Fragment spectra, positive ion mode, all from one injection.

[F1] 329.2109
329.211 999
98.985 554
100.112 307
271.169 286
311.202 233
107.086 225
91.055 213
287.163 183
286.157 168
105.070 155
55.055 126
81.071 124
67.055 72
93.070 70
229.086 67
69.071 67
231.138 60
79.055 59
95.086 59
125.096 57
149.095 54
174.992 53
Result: C21H29O3+; most likely C21H28O3 as [M+H]+. No structure assigned. Class: Benzopyrans. Confidence 0.75. Observed at 2.8 min.
Peak formulas, by exact mass: 329.211 = C21H29O3+ precursor; 311.202 = C21H27O2+ loss of H2O; 286.157 = C18H22O3+•; 271.169 = C18H23O2+ loss of C3H6O; 231.138 = C15H19O2+ loss of C6H10O; 229.086 = C14H13O3+ loss of C7H16; 125.096 = C8H13O+; 107.086 = C8H11+; 105.070 = C8H9+; 95.086 = C7H11+; 93.070 = C7H9+; 91.055 = C7H7+; 81.071 = C6H9+; 79.055 = C6H7+; 69.071 = C5H9+; 67.055 = C5H7+; 55.055 = C4H7+
Possible structures for C21H28O3 [M+H]+ (probability): CCCCCc1cc(O)c2c(c1)OC(C)(C)C1=C2CC(C)CC1=O (0.11); CCCCCc1cc(O)c2c(c1)OC(C)(C)C1=C2C(=O)C(C)CC1 (0.05); not listed (0.84)

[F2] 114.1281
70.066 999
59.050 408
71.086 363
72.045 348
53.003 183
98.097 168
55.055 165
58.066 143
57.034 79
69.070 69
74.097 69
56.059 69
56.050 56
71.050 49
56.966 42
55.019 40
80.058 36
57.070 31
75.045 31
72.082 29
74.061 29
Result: C7H16N+; most likely C7H15N as [M+H]+. No structure assigned. A better scan would help confirm this. Confidence 0.87. Observed at 2.8 min.
Peak formulas, by exact mass: 98.097 = C6H12N+ loss of CH4; 74.097 = C4H12N+ loss of C3H4; 71.086 = C5H11+ loss of C2H5N; 70.066 = C4H8N+ loss of C3H8; 69.070 = C5H9+ loss of C2H7N; 58.066 = C3H8N+ loss of C4H8; 56.050 = C3H6N+ loss of C4H10; 55.055 = C4H7+ loss of C3H9N
Possible structures for C7H15N [M+H]+ (probability): Azocane, C1CCCNCCC1 (0.10); 2,6-Dimethylpiperidine, CC1CCCC(C)N1 (0.04); 2-ethylpiperidine, CCC1CCCCN1 (0.04); 2,4-dimethylpiperidine, CC1CCNC(C)C1 (0.03); not listed (0.79)

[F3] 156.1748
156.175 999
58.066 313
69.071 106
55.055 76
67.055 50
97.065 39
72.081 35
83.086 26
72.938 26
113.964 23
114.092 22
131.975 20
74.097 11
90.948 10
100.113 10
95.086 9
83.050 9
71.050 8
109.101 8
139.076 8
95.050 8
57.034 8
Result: Ion formula probably C10H22N+. A better scan would help confirm this. Confidence 0.76. Observed at 2.8 min.
Peak formulas, by exact mass: 156.175 = C10H22N+ precursor; 83.086 = C6H11+ loss of C4H11N; 69.071 = C5H9+ loss of C5H13N; 67.055 = C5H7+ loss of C5H15N; 55.055 = C4H7+ loss of C6H15N

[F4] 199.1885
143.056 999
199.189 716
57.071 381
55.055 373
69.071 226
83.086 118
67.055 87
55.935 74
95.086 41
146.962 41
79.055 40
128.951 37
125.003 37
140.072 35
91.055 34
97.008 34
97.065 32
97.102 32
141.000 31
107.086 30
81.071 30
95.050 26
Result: Composition C12H24NO+; not identified further. What was isolated is the M+1 isotope of that ion. Confidence 0.96. Observed at 2.8 min.

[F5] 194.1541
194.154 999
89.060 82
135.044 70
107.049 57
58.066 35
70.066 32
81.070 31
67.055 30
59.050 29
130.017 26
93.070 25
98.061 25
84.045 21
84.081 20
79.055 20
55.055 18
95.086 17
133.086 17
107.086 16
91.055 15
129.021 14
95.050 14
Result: Ion formula probably C12H20NO+. This spectrum alone may not be enough to confirm it. Confidence 0.83. Observed at 2.8 min.
Peak formulas, by exact mass: 194.154 = C12H20NO+ precursor; 107.086 = C8H11+ loss of C4H9NO; 107.049 = C7H7O+ loss of C5H13N; 98.061 = C5H8NO+ loss of C7H12; 95.086 = C7H11+ loss of C5H9NO; 95.050 = C6H7O+ loss of C6H13N; 93.070 = C7H9+ loss of C5H11NO; 91.055 = C7H7+ loss of C5H13NO; 84.081 = C5H10N+ loss of C7H10O; 84.045 = C4H6NO+ loss of C8H14; 81.070 = C6H9+ loss of C6H11NO; 79.055 = C6H7+ loss of C6H13NO; 70.066 = C4H8N+ loss of C8H12O; 67.055 = C5H7+ loss of C7H13NO; 59.050 = C3H7O+ loss of C9H13N; 58.066 = C3H8N+ loss of C9H12O; 55.055 = C4H7+ loss of C8H13NO
Possible structures for C12H19NO [M+H]+ (probability): 1-azatricyclo[7.3.1.05,13]tridecan-2-one, O=C1CCC2CCCC3CCCN1C32 (0.12); not listed (0.88)

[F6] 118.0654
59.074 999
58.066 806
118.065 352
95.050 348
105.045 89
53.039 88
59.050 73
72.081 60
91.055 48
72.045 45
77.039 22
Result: Composition C8H8N+; not identified further. Observed at 2.9 min.

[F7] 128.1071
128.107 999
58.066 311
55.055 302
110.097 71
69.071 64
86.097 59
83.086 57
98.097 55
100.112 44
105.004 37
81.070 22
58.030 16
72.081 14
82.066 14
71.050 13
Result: C7H14NO+; most likely C7H13NO as [M+H]+. No structure assigned. Confidence 0.87. Observed at 2.8 min.
Peak formulas, by exact mass: 128.107 = C7H14NO+ precursor; 110.097 = C7H12N+ loss of H2O; 100.112 = C6H14N+ loss of CO; 98.097 = C6H12N+ loss of CH2O; 86.097 = C5H12N+ loss of C2H2O; 83.086 = C6H11+ loss of CH3NO; 82.066 = C5H8N+ loss of C2H6O; 81.070 = C6H9+ loss of CH5NO; 72.081 = C4H10N+ loss of C3H4O; 71.050 = C4H7O+ loss of C3H7N; 69.071 = C5H9+ loss of C2H5NO; 58.066 = C3H8N+ loss of C4H6O; 58.030 = C2H4NO+ loss of C5H10; 55.055 = C4H7+ loss of C3H7NO
Possible structures for C7H13NO [M+H]+ (probability): azepane-1-carbaldehyde, O=CN1CCCCCC1 (0.07); azocan-2-one, O=C1CCCCCCN1 (0.03); not listed (0.90)

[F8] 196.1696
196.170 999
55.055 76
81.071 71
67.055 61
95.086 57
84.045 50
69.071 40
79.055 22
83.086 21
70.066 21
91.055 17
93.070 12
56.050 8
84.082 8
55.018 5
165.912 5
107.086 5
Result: C12H22NO+; most likely C12H21NO as [M+H]+. No structure assigned. Confidence 0.75. Observed at 2.9 min.
Peak formulas, by exact mass: 196.170 = C12H22NO+ precursor; 107.086 = C8H11+ loss of C4H11NO; 95.086 = C7H11+ loss of C5H11NO; 93.070 = C7H9+ loss of C5H13NO; 91.055 = C7H7+ loss of C5H15NO; 84.082 = C5H10N+ loss of C7H12O; 84.045 = C4H6NO+ loss of C8H16; 83.086 = C6H11+ loss of C6H11NO; 81.071 = C6H9+ loss of C6H13NO; 79.055 = C6H7+ loss of C6H15NO; 70.066 = C4H8N+ loss of C8H14O; 69.071 = C5H9+ loss of C7H13NO; 67.055 = C5H7+ loss of C7H15NO; 56.050 = C3H6N+ loss of C9H16O; 55.055 = C4H7+ loss of C8H15NO; 55.018 = C3H3O+ loss of C9H19N
Possible structures for C12H21NO [M+H]+ (probability): 5-[(E)-oct-1-enyl]pyrrolidin-2-one, CCCCCCC=CC1CCC(=O)N1 (0.17); not listed (0.83)

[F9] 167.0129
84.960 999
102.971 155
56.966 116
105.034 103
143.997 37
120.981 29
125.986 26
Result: Reads as inorganic or metal-containing ion. Confidence 0.80. Observed at 2.8 min.

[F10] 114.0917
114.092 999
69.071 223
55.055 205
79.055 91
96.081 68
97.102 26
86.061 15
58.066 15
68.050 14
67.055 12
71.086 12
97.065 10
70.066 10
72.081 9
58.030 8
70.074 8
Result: [M+H]+ of C6H11NO; best candidate, uncertain: Caprolactam, OC1=NCCCCC1. Confidence 0.54. Observed at 2.8 min.
Peak formulas, by exact mass: 114.092 = C6H12NO+ precursor; 97.065 = C6H9O+ loss of NH3; 96.081 = C6H10N+ loss of H2O; 86.061 = C4H8NO+ loss of C2H4; 79.055 = C6H7+ loss of H2O + NH3; 72.081 = C4H10N+ loss of C2H2O; 71.086 = C5H11+ loss of HNCO; 70.066 = C4H8N+ loss of C2H4O; 69.071 = C5H9+ loss of CH3NO; 68.050 = C4H6N+ loss of C2H6O; 67.055 = C5H7+ loss of CH5NO; 58.066 = C3H8N+ loss of C3H4O; 55.055 = C4H7+ loss of C2H5NO
Possible structures for C6H11NO [M+H]+ (probability): Caprolactam, OC1=NCCCCC1 (0.54); Cyclohexanone oxime, ON=C1CCCCC1 (0.07); not listed (0.39)

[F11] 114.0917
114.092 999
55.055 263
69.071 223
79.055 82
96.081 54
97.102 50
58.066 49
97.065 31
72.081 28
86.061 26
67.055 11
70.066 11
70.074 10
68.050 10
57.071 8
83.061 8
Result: [M+H]+ of C6H11NO; best candidate, uncertain: Caprolactam, OC1=NCCCCC1. Confidence 0.53. Observed at 2.9 min.
Peak formulas, by exact mass: 114.092 = C6H12NO+ precursor; 97.065 = C6H9O+ loss of NH3; 96.081 = C6H10N+ loss of H2O; 86.061 = C4H8NO+ loss of C2H4; 79.055 = C6H7+ loss of H2O + NH3; 72.081 = C4H10N+ loss of C2H2O; 70.066 = C4H8N+ loss of C2H4O; 69.071 = C5H9+ loss of CH3NO; 67.055 = C5H7+ loss of CH5NO; 58.066 = C3H8N+ loss of C3H4O; 55.055 = C4H7+ loss of C2H5NO
Possible structures for C6H11NO [M+H]+ (probability): Caprolactam, OC1=NCCCCC1 (0.53); Cyclohexanone oxime, ON=C1CCCCC1 (0.07); not listed (0.40)

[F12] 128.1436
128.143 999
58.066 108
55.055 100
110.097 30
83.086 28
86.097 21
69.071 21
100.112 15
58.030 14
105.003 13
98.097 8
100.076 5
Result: C8H18N+; most likely C8H17N as [M+H]+. No structure assigned. Confidence 0.85. Observed at 2.9 min.
Peak formulas, by exact mass: 128.143 = C8H18N+ precursor; 100.112 = C6H14N+ loss of C2H4; 98.097 = C6H12N+ loss of C2H6; 86.097 = C5H12N+ loss of C3H6; 83.086 = C6H11+ loss of C2H7N; 69.071 = C5H9+ loss of C3H9N; 58.066 = C3H8N+ loss of C5H10; 55.055 = C4H7+ loss of C4H11N
Possible structures for C8H17N [M+H]+ (probability): N-ethylhex-2-en-1-amine, CCCC=CCNCC (0.21); N-Ethyl-hexahydro-1H-azepine, CCN1CCCCCC1 (0.05); N-Ethylcyclohexylamine, CCNC1CCCCC1 (0.03); not listed (0.71)

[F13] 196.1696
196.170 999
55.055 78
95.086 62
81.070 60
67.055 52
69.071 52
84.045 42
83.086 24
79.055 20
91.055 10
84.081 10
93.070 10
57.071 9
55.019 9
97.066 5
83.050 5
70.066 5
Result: C12H22NO+; most likely C12H21NO as [M+H]+. No structure assigned. Confidence 0.75. Observed at 2.7 min.
Peak formulas, by exact mass: 196.170 = C12H22NO+ precursor; 97.066 = C6H9O+ loss of C6H13N; 95.086 = C7H11+ loss of C5H11NO; 93.070 = C7H9+ loss of C5H13NO; 91.055 = C7H7+ loss of C5H15NO; 84.081 = C5H10N+ loss of C7H12O; 84.045 = C4H6NO+ loss of C8H16; 83.086 = C6H11+ loss of C6H11NO; 83.050 = C5H7O+ loss of C7H15N; 81.070 = C6H9+ loss of C6H13NO; 79.055 = C6H7+ loss of C6H15NO; 70.066 = C4H8N+ loss of C8H14O; 69.071 = C5H9+ loss of C7H13NO; 67.055 = C5H7+ loss of C7H15NO; 57.071 = C4H9+ loss of C8H13NO; 55.055 = C4H7+ loss of C8H15NO; 55.019 = C3H3O+ loss of C9H19N
Possible structures for C12H21NO [M+H]+ (probability): 5-[(E)-oct-1-enyl]pyrrolidin-2-one, CCCCCCC=CC1CCC(=O)N1 (0.17); not listed (0.83)

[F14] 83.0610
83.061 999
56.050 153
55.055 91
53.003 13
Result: C4H7N2+; most likely C4H6N2 as [M+H]+. No structure assigned. Confidence 0.73. Observed at 2.8 min.
Peak formulas, by exact mass: 83.061 = C4H7N2+ precursor; 56.050 = C3H6N+ loss of HCN
Possible structures for C4H6N2 [M+H]+ (probability): Fomepizole, Cc1cn[nH]c1 (0.19); 4-methylimidazole, Cc1cnc[nH]1 (0.06); 1-Methylimidazole, Cn1ccnc1 (0.05); 2-Methylimidazole, Cc1ncc[nH]1 (0.04); not listed (0.66)

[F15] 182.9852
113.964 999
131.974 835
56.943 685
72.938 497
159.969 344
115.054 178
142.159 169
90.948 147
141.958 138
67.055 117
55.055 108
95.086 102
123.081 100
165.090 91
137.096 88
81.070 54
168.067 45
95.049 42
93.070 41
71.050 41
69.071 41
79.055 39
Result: Unknown. Observed at 2.9 min.

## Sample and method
Study organism: Water
Preparation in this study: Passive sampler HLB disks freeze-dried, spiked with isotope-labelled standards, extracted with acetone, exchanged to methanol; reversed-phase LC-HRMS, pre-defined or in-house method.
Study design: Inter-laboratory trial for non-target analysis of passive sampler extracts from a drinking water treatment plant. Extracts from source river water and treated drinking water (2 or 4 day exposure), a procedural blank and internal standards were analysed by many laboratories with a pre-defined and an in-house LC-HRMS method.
Material: river water passive sampler extract
Method: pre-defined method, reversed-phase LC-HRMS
